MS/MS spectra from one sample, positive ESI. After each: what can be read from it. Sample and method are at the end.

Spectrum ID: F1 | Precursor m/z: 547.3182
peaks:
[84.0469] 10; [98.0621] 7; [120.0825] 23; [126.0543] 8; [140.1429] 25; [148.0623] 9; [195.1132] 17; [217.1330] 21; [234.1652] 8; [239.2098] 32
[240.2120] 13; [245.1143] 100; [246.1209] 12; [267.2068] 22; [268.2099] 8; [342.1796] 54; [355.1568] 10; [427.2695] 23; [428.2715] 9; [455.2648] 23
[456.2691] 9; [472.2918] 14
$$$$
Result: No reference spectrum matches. No confident formula. Losses from the precursor: C2H5NO2 to 472.2918. Fragments with one fitting formula: 140.1429 C9H18N+, 98.0621 C5H8NO+. Elutes at 371 s.

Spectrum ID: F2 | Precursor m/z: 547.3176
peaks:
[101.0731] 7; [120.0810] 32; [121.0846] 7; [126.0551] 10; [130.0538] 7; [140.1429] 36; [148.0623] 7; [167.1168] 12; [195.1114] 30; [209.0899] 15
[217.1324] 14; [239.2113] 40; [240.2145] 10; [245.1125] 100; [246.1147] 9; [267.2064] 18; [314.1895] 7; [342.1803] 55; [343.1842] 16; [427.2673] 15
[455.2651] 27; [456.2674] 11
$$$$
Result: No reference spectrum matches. No confident formula. Fragments with one fitting formula: 140.1429 C9H18N+, 101.0731 C4H9N2O+. Elutes at 372 s.

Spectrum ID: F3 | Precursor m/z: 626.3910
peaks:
[126.0560] 4 (C6H8NO2+); [140.1433] 23 (C9H18N+); [141.1471] 6; [166.0866] 5 (C9H12NO2+); [195.1126] 6 (C10H15N2O2+); [239.2121] 33 (C14H27N2O+); [240.2162] 6; [263.1380] 74; [264.1404] 19; [267.2057] 5
[290.9323] 6; [360.1898] 100; [361.1937] 18; [393.9637] 6; [413.9766] 6; [414.9779] 5; [475.9911] 6; [540.0088] 7; [541.0118] 10; [542.0109] 8
[623.0303] 78; [624.0327] 32
$$$$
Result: Tentative composition C34H52N5O6+. Elutes at 376 s.

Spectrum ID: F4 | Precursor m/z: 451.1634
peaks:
[83.0530] 13; [117.0102] 15; [147.0220] 35; [147.1164] 19 (C11H15+); [165.0307] 31 (C5H10O4P+); [175.0154] 92 (C6H8O4P+); [181.0282] 19; [227.0468] 12 (C10H12O4P+); [231.0781] 17 (C10H16O4P+); [275.0672] 16
[313.1160] 28 (C15H23O3P2+); [321.0267] 18 (C11H15O7P2+); [331.1297] 100; [332.1335] 24; [337.0229] 23 (C11H15O8P2+); [369.1786] 15; [377.0891] 42 (C15H23O7P2+ (C4H10O lost)); [387.1910] 22; [393.0851] 16 (C15H23O8P2+ (C4H10 lost)); [395.0999] 30 (C15H25O8P2+ (C4H8 lost))
[433.1523] 14 (C19H31O7P2+ (H2O lost)); [451.1595] 12
$$$$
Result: Tentative composition C19H33O8P2+. Elutes at 382 s.

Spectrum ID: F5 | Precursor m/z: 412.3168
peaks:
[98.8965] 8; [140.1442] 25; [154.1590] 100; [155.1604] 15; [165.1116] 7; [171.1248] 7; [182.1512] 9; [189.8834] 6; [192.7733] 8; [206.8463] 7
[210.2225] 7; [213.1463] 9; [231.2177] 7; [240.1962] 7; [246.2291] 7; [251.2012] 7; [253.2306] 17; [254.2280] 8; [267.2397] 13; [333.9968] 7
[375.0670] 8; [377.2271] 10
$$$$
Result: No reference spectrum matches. Ranked ion formulas (unconfirmed): C22H42N3O4+ (score 0.10, explains 56%). Fragments with one fitting formula: 154.1590 C10H20N+, 140.1442 C9H18N+. Elutes at 393 s.

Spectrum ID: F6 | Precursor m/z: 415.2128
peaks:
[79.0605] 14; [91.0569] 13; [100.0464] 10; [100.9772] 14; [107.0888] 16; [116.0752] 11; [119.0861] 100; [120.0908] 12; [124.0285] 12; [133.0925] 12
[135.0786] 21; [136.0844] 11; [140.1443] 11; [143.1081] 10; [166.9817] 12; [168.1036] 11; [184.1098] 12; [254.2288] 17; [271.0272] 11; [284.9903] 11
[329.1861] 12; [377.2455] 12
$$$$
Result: Tentative composition C24H31O6+. Some main peaks are unassigned, so the spectrum may be mixed. Elutes at 400 s.

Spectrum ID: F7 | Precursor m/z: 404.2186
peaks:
[127.0890] 5; [133.0673] 5; [147.0901] 5; [152.0667] 5; [175.0150] 100 (C6H8O4P+); [177.0163] 8; [184.9928] 5; [193.0262] 11 (C6H10O5P+); [226.1016] 7; [227.0413] 7
[228.0528] 5; [231.0777] 19 (C10H16O4P+); [232.0749] 7 (C9H15NO4P+); [274.8730] 5; [275.0653] 20; [276.0656] 9 (C10H15NO6P+); [330.9015] 5; [331.1304] 78 (C15H24O6P+ (C4H11N lost)); [332.1350] 14; [333.1336] 11
[373.4020] 5; [387.1921] 14 (C19H32O6P+ (NH3 lost))
$$$$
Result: Tentative composition C19H35NO6P+. Elutes at 418 s.
Chance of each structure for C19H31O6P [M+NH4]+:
0.16 CC(C)(C)c1ccc(OP2(=O)OCC(CO)(CO)CO2)c(C(C)(C)C)c1 (in silico)
0.84 none of these

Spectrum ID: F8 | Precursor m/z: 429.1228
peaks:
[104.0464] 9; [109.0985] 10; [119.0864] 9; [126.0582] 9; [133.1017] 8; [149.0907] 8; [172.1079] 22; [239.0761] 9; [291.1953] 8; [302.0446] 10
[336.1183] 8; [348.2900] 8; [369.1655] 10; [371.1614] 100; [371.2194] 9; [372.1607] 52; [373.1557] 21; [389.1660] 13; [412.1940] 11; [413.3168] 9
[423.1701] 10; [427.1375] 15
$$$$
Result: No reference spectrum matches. No confident formula. Fragments with one fitting formula: 119.0864 C9H11+. Elutes at 452 s.

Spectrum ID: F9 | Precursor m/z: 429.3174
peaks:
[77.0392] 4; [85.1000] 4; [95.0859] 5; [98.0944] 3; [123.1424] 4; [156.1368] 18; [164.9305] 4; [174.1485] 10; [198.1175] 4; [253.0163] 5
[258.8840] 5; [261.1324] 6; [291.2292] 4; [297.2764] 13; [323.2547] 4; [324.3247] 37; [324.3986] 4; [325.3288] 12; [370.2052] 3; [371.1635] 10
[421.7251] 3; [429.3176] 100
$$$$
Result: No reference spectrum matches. No confident formula. Losses from the precursor: C5H8O4 to 297.2764. Fragments with one fitting formula: 85.1000 C6H13+. Elutes at 472 s.

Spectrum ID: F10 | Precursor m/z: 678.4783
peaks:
[89.0612] 21 (C4H9O2+); [93.0709] 10 (C7H9+); [121.0643] 26 (C8H9O+); [133.0861] 72 (C6H13O3+); [147.0810] 21 (C10H11O+); [149.0969] 17 (C10H13O+); [163.1126] 14 (C11H15O+); [165.0896] 56; [177.1121] 36 (C8H17O4+); [191.1076] 11 (C12H15O2+)
[209.1167] 19 (C12H17O3+); [221.1388] 16 (C10H21O5+); [245.1927] 10 (C17H25O+); [247.2057] 61 (C17H27O+); [248.2094] 30; [255.1594] 11 (C14H23O4+); [273.2210] 16 (C19H29O+); [291.2317] 100 (C19H31O2+); [292.2339] 37; [317.2475] 10 (C21H33O2+)
[661.4534] 19 (C35H65O11+ (NH3 lost)); [678.4778] 28 (precursor)
$$$$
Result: [M+NH4]+ of C35H64O11; a weak lead is CCCCCCCCCc1ccc(OCCOCCOCCOCCOCCOCCOCCOCCOCCOCCO)cc1 or something close to it. Elutes at 474 s.
Chance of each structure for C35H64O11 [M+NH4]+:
0.27 CCCCCCCCCc1ccc(OCCOCCOCCOCCOCCOCCOCCOCCOCCOCCO)cc1
0.16 CCCCCCC(C)(C)c1ccc(OCCOCCOCCOCCOCCOCCOCCOCCOCCOCCO)cc1
0.04 CC(C)CC(C)CC(C)c1ccc(OCCOCCOCCOCCOCCOCCOCCOCCOCCOCCO)cc1
0.53 none of these

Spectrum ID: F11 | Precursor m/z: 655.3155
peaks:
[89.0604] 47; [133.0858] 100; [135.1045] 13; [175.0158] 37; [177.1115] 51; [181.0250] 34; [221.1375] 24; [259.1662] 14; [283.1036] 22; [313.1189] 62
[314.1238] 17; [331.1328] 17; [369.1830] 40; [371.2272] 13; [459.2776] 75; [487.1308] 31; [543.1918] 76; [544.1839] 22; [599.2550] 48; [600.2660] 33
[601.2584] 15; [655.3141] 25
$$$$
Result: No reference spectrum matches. No confident formula. Losses from the precursor: C4H8 to 599.2550. Fragments with one fitting formula: 89.0604 C4H9O2+. Elutes at 490 s.

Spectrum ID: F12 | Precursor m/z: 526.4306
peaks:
[85.1072] 10; [87.0475] 10; [88.0519] 11; [89.0622] 61; [113.0666] 11; [117.0550] 12 (C5H9O3+); [133.0861] 100; [134.0878] 20; [144.0419] 10; [164.9356] 10
[177.1145] 23; [178.1195] 11; [194.9490] 10; [221.1364] 10; [221.9392] 11; [239.1508] 12 (C10H23O6+); [285.1885] 10; [292.0577] 10; [301.1419] 10; [327.1994] 57 (C14H31O8+)
[328.2035] 21; [524.3456] 17
$$$$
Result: Ion C27H60NO8+, likely [M+NH4]+ of C27H56O8; structure open. Class: Organooxygen compounds. This scan alone may not settle the call. Elutes at 493 s.
Chance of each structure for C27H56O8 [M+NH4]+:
0.17 CCCCCCCCCCCCCOCCOCCOCCOCCOCCOCCOCCO
0.09 CCCCCCCCCCCC(C)OCCOCCOCCOCCOCCOCCOCCO (in silico)
0.74 none of these

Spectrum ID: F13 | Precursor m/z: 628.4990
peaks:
[89.0604] 51 (C4H9O2+); [90.0621] 13; [106.0656] 12; [133.0859] 100 (C6H13O3+); [134.0906] 32; [177.1131] 53 (C8H17O4+); [178.1094] 12 (C7H16NO4+); [239.1457] 21 (C17H19O+); [265.1704] 12; [266.1728] 11
[268.2753] 11; [291.2107] 13 (C22H27+); [301.1452] 16; [313.1697] 12; [327.1946] 17; [333.1800] 11; [355.0604] 11; [372.2275] 13 (C15H34NO9+); [415.2558] 53 (C18H39O10+); [416.2554] 13 (C17H38NO10+)
[625.0522] 12; [626.3148] 13
$$$$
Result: Tentative composition C32H70NO10+. This scan alone may not settle the call. Elutes at 502 s.
Chance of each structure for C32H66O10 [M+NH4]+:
0.30 CCCCCCCCCCCCCCOCCOCCOCCOCCOCCOCCOCCOCCOCCO
0.04 CC(C)(C)OCCCCCCCCCCCCOCCOCCOCCOCCOCCOCCOCCOCCO
0.66 none of these

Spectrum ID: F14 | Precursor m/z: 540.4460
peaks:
[87.0449] 20 (C4H7O2+); [89.0600] 34; [90.0657] 13; [95.0850] 7 (C7H11+); [104.1235] 8; [117.0961] 10; [133.0860] 100; [134.0902] 16; [177.1124] 57; [195.1200] 8
[221.1328] 13; [239.1533] 22; [282.2769] 25 (C18H36NO+); [282.3086] 7; [283.1741] 16 (C12H27O7+); [283.2850] 9; [285.1750] 7; [327.1992] 49 (C14H31O8+); [328.1990] 18 (C13H30NO8+); [329.2078] 11
[383.1451] 7; [399.2650] 7
$$$$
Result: Tentative composition C28H62NO8+. Elutes at 504 s.

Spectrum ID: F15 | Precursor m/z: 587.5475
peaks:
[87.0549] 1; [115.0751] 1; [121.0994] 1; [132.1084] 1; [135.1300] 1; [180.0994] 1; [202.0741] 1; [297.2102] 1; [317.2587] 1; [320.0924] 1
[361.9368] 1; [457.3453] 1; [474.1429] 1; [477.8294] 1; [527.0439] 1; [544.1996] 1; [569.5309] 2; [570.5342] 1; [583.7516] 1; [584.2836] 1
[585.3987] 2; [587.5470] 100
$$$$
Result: The ion is C36H72N2NaO2+. Another ion of the same compound would help confirm this. Elutes at 515 s.

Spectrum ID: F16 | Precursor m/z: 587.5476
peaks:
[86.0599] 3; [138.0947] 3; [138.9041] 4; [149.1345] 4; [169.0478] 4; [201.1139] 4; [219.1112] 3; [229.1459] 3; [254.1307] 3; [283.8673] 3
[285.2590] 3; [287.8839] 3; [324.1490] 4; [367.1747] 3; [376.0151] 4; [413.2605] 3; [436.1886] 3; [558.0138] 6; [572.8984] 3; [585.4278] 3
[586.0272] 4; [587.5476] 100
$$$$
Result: The ion is C36H72N2NaO2+. Another ion of the same compound would help confirm this. Elutes at 517 s.

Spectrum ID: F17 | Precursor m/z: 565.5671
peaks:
[97.8792] 5; [99.0786] 5; [111.1158] 5 (C8H15+); [151.0440] 5; [224.2733] 5; [233.1719] 5; [242.8505] 5; [277.0331] 5; [281.2954] 18 (C18H37N2+); [282.2775] 99 (C18H36NO+)
[283.2810] 21; [284.8136] 5; [299.3056] 20 (C18H39N2O+); [305.6871] 5; [309.3252] 23 (C20H41N2+); [310.3094] 100 (C20H40NO+); [311.3108] 20; [327.3356] 25 (C20H43N2O+); [519.3192] 5; [563.3796] 6
[563.6469] 5; [565.5643] 5 (precursor)
$$$$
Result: [M+H]+ of C36H72N2O2; probably N-[2-(hexadecanoylamino)ethyl]octadecanamide, CCCCCCCCCCCCCCCCCC(=O)NCCNC(=O)CCCCCCCCCCCCCCC or a near isomer. Elutes at 520 s.
Chance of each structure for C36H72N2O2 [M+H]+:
0.71 N-[2-(hexadecanoylamino)ethyl]octadecanamide, CCCCCCCCCCCCCCCCCC(=O)NCCNC(=O)CCCCCCCCCCCCCCC
0.29 none of these

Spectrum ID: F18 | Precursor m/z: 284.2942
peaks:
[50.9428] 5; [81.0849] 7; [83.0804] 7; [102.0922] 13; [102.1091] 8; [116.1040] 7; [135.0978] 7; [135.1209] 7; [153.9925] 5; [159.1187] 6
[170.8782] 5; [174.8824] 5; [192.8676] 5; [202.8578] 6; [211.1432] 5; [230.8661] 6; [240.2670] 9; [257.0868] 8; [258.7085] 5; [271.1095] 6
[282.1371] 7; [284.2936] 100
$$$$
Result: Tentative composition C18H38NO+. Possibly formed in the source. Elutes at 521 s.

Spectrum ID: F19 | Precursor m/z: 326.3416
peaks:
[85.1020] 7 (C6H13+); [88.0762] 11 (C4H10NO+); [90.0819] 6; [97.1065] 8; [103.0950] 7; [112.1008] 6; [148.8751] 6; [149.1323] 8 (C11H17+); [158.1542] 6 (C9H20NO+); [158.8956] 6
[164.0887] 5; [167.1439] 5 (C11H19O+); [204.1908] 6; [228.2023] 6; [256.2635] 69 (C16H34NO+ (C5H10 lost)); [257.2653] 11; [270.2625] 5; [278.2324] 6; [279.0953] 9; [283.3207] 8
[322.3020] 6; [326.3421] 100 (precursor)
$$$$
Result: [M+H]+ of C21H43NO; a weak lead is amylamine-C16:0, CCCCCCCCCCCCCCCC(=O)NCCCCC or something close to it. Elutes at 535 s.
Chance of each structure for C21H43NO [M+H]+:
0.15 amylamine-C16:0, CCCCCCCCCCCCCCCC(=O)NCCCCC
0.85 none of these

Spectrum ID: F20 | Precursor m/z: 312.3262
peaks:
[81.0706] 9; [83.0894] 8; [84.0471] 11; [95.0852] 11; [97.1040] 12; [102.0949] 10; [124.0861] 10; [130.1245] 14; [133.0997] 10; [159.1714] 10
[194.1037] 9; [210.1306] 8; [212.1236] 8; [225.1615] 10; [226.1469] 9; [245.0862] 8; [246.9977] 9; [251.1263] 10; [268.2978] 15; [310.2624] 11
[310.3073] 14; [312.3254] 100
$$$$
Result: Tentative composition C20H42NO+. This scan alone may not settle the call. Elutes at 536 s.

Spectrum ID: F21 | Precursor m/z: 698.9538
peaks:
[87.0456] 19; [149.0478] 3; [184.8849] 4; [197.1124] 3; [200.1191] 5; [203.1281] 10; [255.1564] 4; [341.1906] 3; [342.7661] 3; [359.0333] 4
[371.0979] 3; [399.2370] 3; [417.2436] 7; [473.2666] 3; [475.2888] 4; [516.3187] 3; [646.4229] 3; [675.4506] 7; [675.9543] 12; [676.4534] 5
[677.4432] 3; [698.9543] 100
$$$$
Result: Reads as siloxane background ion. This scan alone may not settle the call. Elutes at 546 s.

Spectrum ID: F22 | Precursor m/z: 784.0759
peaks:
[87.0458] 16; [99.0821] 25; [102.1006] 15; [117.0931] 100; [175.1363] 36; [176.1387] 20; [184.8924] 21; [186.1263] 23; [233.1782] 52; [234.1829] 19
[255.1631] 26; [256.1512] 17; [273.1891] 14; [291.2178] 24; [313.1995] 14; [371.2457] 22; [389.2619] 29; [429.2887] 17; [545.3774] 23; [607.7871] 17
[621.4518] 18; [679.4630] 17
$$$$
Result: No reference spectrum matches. No confident formula. Fragments with one fitting formula: 117.0931 C6H13O2+, 87.0458 C4H7O2+. Elutes at 553 s.

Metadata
Mass spectrometer: maxis
Preparation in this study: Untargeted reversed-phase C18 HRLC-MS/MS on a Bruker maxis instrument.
Run type: medium control
Medium: RPMI
Study: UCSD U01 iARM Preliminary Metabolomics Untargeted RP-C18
